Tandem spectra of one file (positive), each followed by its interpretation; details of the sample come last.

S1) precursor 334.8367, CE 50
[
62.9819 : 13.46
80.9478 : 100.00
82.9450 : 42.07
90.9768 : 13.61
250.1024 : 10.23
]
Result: Reads as inorganic or metal-containing ion. This scan alone may not settle the call. (p = 0.78). RT = 8.4 min

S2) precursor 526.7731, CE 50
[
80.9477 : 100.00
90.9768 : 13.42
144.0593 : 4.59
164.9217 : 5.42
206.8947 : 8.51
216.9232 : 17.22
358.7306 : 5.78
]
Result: Reads as inorganic or metal-containing ion. (p = 0.80). RT = 8.4 min

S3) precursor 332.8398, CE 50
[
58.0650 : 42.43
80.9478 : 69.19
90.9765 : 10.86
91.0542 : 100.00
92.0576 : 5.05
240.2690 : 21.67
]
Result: Fragments with one fitting formula: 91.0542 C7H7+, 58.0650 C3H8N+. RT = 8.4 min

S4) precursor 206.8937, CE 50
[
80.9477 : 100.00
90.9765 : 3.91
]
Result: Likely salt cluster ion: CHO2Cl2Na4+. This scan alone may not settle the call. (p = 0.95). RT = 8.4 min

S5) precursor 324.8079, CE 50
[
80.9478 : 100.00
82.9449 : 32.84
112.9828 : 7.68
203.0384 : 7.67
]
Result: Reads as inorganic or metal-containing ion. (p = 0.65). RT = 8.4 min

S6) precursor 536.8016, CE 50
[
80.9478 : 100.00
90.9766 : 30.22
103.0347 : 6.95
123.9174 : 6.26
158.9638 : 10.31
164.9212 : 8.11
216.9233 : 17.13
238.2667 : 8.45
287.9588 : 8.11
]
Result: Reads as inorganic or metal-containing ion. (p = 0.80). RT = 8.4 min

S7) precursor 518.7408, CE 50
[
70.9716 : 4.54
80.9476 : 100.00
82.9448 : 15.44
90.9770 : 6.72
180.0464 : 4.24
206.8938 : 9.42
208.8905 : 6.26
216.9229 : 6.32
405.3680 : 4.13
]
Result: Reads as inorganic or metal-containing ion. (p = 0.80). RT = 8.4 min

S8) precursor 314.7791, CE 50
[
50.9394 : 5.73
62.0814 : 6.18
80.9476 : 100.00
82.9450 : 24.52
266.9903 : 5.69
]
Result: Reads as inorganic or metal-containing ion. (p = 0.65). RT = 8.4 min

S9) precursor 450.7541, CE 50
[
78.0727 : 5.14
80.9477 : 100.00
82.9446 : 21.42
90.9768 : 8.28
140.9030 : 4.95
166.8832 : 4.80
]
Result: Reads as inorganic or metal-containing ion. (p = 0.80). RT = 8.4 min

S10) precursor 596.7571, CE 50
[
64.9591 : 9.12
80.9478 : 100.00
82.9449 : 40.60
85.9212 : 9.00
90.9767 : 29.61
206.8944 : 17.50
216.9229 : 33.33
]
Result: Reads as inorganic or metal-containing ion. (p = 0.80). RT = 8.4 min

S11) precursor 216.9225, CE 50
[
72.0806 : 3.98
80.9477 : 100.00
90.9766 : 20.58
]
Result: Likely salt cluster ion: C2O2ClF3Na3+. (p = 0.97). RT = 8.4 min

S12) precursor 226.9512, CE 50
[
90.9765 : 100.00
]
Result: Likely salt cluster ion: C3H3O6Na4+. (p = 0.97). RT = 8.4 min

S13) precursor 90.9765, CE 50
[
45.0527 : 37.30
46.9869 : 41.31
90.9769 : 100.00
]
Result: Reads as inorganic or metal-containing ion. This scan alone may not settle the call. (p = 0.78). RT = 8.4 min

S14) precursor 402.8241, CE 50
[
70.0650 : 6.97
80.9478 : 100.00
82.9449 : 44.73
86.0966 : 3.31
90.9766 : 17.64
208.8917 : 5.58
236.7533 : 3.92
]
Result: Reads as inorganic or metal-containing ion. This scan alone may not settle the call. (p = 0.78). RT = 8.4 min

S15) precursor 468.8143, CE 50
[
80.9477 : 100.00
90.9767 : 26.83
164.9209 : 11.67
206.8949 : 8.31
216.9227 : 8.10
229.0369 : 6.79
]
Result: Reads as inorganic or metal-containing ion. (p = 0.80). RT = 8.4 min

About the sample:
Source: Escherichia coli
MS platform: Thermo Orbitrap Exploris 240
Time: 2 h
Material: culture supernatant
Dose: 4x MIC
Strain: clinical isolate
Dataset: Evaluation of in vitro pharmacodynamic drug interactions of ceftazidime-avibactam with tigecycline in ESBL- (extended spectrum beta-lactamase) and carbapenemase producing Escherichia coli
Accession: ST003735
